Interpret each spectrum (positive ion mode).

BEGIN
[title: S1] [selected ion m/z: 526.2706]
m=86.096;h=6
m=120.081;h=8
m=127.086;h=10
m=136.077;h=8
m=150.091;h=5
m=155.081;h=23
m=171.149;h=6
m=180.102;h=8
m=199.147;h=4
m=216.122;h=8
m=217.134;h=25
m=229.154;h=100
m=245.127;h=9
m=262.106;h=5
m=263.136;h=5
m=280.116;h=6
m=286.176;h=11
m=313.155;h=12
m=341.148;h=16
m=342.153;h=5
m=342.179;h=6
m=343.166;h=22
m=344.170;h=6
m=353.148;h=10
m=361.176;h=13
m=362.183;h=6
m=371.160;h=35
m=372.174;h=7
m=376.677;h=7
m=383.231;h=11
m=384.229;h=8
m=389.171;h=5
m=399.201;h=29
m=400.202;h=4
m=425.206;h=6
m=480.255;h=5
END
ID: Low-mass fragments fit 120.081 C8H10N+, 86.096 C5H12N+. No confident formula. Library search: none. Retention time: 178 s.

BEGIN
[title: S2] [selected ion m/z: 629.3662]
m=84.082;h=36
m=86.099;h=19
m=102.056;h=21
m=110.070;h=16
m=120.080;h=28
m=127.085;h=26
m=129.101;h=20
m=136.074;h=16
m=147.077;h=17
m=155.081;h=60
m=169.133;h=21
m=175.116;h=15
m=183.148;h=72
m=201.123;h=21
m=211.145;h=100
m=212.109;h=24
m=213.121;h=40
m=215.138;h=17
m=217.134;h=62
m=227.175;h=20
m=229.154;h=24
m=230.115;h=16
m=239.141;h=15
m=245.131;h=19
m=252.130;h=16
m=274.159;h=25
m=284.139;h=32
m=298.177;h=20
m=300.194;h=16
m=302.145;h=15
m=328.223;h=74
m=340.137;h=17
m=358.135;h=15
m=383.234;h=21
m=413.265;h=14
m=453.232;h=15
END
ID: Ion formula probably C32H49N6O7+. Retention time: 179 s.
Peaks: 453.232 C21H33N4O7+ (C11H16N2 lost); 383.234 C23H31N2O3+; 358.135 C13H20N5O7+; 340.137 C14H20N4O6+•; 328.223 C16H30N3O4+; 302.145 C11H20N5O5+; 298.177 C14H24N3O4+; 284.139 C16H18N3O2+; 274.159 C20H20N+; 252.130 C7H18N5O5+; 245.131 C19H17+; 239.141 C15H17N3+•; 229.154 C11H21N2O3+; 227.175 C12H23N2O2+; 217.134 C13H17N2O+; 213.121 C8H15N5O2+•; 211.145 C11H19N2O2+; 201.123 C9H17N2O3+; 169.133 C9H17N2O+; 155.081 C7H11N2O2+; 147.077 C5H11N2O3+; 136.074 C6H8N4+•
Structure candidates for C32H48N6O7 [M+H]+, most likely first: CCC(C)C(NC(=O)C1CCCN1C(=O)C(Cc1ccccc1)NC(=O)C1CCCN1C(=O)CN)C(=O)NC(C(=O)O)C(C)C: 16%; not listed: 84%

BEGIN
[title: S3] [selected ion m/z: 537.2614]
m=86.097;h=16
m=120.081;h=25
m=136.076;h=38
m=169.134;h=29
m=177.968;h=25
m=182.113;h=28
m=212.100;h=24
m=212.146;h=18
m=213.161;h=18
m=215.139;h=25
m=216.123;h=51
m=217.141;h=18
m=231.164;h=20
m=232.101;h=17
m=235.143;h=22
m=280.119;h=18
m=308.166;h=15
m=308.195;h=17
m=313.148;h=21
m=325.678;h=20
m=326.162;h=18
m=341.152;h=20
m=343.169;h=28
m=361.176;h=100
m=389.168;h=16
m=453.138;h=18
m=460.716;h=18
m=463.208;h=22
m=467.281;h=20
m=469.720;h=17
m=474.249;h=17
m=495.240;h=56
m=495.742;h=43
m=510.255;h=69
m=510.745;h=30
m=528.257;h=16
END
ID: Low-mass fragments fit 169.134 C9H17N2O+, 136.076 C8H10NO+, 120.081 C8H10N+. No confident formula. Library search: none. Retention time: 179 s.

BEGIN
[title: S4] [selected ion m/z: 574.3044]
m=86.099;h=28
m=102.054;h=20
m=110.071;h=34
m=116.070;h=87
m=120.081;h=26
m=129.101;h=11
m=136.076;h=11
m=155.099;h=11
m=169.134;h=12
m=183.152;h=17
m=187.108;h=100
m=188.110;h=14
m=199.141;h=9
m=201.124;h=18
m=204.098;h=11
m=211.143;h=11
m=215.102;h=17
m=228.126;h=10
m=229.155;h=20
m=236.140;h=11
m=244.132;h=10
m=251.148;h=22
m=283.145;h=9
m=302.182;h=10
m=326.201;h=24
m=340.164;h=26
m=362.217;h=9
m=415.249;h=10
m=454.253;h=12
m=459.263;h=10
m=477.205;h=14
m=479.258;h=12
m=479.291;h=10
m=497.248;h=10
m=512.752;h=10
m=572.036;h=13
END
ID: Low-mass fragments fit 169.134 C9H17N2O+, 136.076 C8H10NO+, 120.081 C8H10N+, 116.070 C5H10NO2+, 102.054 C4H8NO2+. No confident formula. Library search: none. Retention time: 179 s.

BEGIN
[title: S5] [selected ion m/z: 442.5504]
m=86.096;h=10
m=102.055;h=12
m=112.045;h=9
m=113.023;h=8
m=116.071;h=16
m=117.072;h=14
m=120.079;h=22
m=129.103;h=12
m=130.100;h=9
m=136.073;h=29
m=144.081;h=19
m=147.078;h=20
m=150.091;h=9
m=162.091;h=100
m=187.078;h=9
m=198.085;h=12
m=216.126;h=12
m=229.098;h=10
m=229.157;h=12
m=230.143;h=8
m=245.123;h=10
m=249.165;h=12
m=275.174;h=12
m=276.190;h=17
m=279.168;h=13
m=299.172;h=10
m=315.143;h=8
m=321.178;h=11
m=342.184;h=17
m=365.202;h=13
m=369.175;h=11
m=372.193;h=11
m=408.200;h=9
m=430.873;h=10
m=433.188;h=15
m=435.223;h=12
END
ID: Low-mass fragments fit 144.081 C10H10N+, 129.103 C6H13N2O+, 116.071 C5H10NO2+, 113.023 C5H5O3+, 102.055 C4H8NO2+, 86.096 C5H12N+. No confident formula. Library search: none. Retention time: 183 s.

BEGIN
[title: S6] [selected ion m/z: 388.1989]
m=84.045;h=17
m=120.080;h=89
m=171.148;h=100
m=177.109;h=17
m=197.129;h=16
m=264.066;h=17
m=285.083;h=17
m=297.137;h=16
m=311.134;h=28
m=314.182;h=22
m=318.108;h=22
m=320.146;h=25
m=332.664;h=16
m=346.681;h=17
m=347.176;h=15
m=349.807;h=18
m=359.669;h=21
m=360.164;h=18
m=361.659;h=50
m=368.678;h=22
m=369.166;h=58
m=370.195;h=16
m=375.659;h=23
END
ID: Losses from the precursor: C3H9NO2 to 297.137. Low-mass fragments fit 120.080 C8H10N+, 84.045 C4H6NO+. No confident formula. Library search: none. Retention time: 186 s.

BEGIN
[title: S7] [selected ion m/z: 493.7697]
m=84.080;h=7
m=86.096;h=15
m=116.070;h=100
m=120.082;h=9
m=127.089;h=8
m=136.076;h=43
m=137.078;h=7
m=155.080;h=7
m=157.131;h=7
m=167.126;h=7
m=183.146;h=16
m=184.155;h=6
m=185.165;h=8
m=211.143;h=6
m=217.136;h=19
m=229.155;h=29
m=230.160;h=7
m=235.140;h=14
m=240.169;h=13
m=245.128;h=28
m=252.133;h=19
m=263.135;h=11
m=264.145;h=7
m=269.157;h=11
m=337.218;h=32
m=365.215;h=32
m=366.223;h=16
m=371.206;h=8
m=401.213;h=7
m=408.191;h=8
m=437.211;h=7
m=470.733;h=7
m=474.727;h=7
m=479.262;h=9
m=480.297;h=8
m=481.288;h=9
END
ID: Low-mass fragments fit 116.070 C5H10NO2+, 86.096 C5H12N+, 84.080 C5H10N+. No confident formula. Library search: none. Retention time: 189 s.

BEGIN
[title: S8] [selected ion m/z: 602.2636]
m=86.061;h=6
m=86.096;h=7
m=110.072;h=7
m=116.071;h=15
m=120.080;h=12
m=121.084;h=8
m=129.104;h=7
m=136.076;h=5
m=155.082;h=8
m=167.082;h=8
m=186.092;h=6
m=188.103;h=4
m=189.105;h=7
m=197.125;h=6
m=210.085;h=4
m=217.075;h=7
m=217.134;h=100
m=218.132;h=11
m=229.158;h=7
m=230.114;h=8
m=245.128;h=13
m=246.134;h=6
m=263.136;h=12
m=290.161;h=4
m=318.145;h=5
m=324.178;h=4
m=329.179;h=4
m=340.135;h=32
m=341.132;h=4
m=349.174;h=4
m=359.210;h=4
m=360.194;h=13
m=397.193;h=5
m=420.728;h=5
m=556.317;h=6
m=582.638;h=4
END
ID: Likely formula C29H39N5O7S ([M+H]+, ion C29H40N5O7S+). A better scan would help confirm this. Retention time: 191 s.
Peaks: 341.132 C19H21N2O2S+; 263.136 C9H19N4O5+; 245.128 C14H17N2O2+; 230.114 C9H16N3O4+; 229.158 C16H21O+; 218.132 C9H20N3OS+; 217.134 C13H17N2O+; 197.125 C5H17N4O4+; 189.105 C8H17N2OS+; 188.103 C7H14N3O3+; 186.092 C12H12NO+; 167.082 C8H11N2O2+; 155.082 C7H11N2O2+; 136.076 C8H10NO+; 120.080 C8H10N+; 116.071 C5H10NO2+; 110.072 C5H8N3+; 86.096 C5H12N+; 86.061 C4H8NO+
Structure candidates for C29H39N5O7S [M+H]+, most likely first: CSCCC(NC(=O)C1CCC(=O)N1)C(=O)N1CCCC1C(=O)NC(Cc1ccccc1)C(=O)N1CCCC1C(=O)O (in silico): 20%; not listed: 80%

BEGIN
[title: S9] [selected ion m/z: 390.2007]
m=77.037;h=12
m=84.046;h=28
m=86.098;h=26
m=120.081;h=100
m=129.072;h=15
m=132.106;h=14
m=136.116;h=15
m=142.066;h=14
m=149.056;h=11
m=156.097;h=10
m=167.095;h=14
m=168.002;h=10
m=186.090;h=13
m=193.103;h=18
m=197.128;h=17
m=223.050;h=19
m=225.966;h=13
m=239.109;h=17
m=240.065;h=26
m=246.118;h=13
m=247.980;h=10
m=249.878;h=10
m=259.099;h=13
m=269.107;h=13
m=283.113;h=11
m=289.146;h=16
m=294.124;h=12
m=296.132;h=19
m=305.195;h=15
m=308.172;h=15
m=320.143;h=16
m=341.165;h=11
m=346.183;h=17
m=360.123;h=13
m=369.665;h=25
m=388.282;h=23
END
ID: Low-mass fragments fit 120.081 C8H10N+. No confident formula. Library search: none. Retention time: 191 s.

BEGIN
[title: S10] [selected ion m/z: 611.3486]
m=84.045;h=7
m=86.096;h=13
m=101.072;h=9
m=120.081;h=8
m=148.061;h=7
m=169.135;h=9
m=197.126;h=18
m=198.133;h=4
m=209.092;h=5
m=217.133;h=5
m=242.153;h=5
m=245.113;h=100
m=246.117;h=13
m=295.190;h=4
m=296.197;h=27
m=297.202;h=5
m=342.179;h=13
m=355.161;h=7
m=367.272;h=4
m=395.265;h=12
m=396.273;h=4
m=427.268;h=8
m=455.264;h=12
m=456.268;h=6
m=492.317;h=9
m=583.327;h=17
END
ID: Low-mass fragments fit 120.081 C8H10N+, 101.072 C4H9N2O+, 86.096 C5H12N+, 84.045 C4H6NO+. No confident formula. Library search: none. Retention time: 192 s.

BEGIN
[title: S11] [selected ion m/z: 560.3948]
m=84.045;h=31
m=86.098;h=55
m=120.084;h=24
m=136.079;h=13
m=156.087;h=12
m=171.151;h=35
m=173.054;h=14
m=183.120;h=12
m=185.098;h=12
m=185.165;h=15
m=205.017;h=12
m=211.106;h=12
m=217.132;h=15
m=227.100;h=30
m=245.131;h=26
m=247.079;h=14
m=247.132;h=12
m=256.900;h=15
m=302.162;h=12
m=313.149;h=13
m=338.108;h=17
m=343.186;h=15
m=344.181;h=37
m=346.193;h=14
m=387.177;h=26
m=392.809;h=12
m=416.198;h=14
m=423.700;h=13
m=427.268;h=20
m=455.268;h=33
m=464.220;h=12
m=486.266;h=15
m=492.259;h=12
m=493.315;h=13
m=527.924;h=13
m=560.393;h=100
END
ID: Low-mass fragments fit 84.045 C4H6NO+. No confident formula. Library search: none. Retention time: 197 s.

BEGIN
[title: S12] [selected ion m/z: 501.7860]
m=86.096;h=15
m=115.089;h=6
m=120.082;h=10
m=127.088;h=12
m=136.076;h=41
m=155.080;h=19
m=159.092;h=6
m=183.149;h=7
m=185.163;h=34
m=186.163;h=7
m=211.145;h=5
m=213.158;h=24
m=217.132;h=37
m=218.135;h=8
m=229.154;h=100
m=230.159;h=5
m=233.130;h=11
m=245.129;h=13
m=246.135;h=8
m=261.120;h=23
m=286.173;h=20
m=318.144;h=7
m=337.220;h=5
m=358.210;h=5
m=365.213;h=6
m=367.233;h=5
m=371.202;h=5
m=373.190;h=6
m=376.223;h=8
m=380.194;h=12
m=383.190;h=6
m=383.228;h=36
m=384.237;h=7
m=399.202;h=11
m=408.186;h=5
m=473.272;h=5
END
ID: Low-mass fragments fit 136.076 C8H10NO+, 86.096 C5H12N+. No confident formula. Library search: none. Retention time: 197 s.

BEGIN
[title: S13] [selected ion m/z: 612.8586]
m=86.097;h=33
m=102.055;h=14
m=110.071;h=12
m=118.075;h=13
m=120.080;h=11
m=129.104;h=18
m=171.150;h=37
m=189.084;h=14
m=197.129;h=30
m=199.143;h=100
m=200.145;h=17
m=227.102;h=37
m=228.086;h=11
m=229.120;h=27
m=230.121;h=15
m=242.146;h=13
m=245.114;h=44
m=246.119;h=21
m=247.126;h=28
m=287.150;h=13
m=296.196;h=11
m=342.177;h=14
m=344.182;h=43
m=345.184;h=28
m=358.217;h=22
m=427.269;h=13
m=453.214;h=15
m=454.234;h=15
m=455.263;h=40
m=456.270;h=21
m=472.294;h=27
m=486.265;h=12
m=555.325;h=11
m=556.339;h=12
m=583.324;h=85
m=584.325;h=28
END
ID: Low-mass fragments fit 120.080 C8H10N+, 102.055 C4H8NO2+, 86.097 C5H12N+. No confident formula. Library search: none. Retention time: 198 s.

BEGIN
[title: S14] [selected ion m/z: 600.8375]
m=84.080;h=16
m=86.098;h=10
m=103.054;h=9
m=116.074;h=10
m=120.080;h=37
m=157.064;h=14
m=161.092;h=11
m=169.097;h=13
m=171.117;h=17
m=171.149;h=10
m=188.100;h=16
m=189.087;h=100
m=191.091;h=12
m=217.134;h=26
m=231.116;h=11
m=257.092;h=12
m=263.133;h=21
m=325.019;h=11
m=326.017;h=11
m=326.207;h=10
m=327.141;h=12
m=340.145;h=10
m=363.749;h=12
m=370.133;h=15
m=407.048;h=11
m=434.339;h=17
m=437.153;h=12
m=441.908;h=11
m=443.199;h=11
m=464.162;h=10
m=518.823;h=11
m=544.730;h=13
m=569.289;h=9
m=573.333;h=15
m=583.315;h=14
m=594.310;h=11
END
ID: Low-mass fragments fit 171.117 C13H15+, 161.092 C6H13N2O3+, 120.080 C8H10N+, 103.054 C8H7+, 84.080 C5H10N+. No confident formula. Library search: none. Retention time: 198 s.

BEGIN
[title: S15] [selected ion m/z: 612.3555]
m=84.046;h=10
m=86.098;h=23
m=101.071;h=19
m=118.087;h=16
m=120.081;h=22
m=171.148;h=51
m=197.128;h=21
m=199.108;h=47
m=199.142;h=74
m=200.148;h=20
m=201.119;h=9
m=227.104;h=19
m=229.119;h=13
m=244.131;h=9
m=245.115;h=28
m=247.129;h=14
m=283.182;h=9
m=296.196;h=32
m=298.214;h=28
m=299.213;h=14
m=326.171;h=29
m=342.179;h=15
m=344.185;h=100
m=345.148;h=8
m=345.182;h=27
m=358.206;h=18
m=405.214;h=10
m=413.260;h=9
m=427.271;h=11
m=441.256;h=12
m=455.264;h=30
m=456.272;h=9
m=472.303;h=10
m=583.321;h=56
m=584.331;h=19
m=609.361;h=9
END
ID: Low-mass fragments fit 120.081 C8H10N+, 118.087 C5H12NO2+, 101.071 C4H9N2O+. No confident formula. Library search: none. Retention time: 198 s.

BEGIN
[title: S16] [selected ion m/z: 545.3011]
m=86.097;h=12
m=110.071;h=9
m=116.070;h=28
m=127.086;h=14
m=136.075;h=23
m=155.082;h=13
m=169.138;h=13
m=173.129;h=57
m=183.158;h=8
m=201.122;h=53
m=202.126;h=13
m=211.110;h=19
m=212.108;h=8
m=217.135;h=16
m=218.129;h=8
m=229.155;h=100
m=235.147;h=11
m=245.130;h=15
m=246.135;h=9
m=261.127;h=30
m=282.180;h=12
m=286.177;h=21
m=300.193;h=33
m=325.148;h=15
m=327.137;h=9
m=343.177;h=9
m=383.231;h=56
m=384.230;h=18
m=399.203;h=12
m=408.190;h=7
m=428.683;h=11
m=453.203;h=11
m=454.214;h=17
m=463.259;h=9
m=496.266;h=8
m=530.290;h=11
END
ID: Low-mass fragments fit 116.070 C5H10NO2+, 86.097 C5H12N+. No confident formula. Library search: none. Retention time: 200 s.

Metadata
Mass spectrometer: maXis
Study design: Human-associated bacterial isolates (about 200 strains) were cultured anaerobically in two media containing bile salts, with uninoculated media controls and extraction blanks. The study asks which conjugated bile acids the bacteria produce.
Run type: medium control
Extract: methanol
Method: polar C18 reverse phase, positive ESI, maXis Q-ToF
Time: 72 h anaerobic incubation
Study: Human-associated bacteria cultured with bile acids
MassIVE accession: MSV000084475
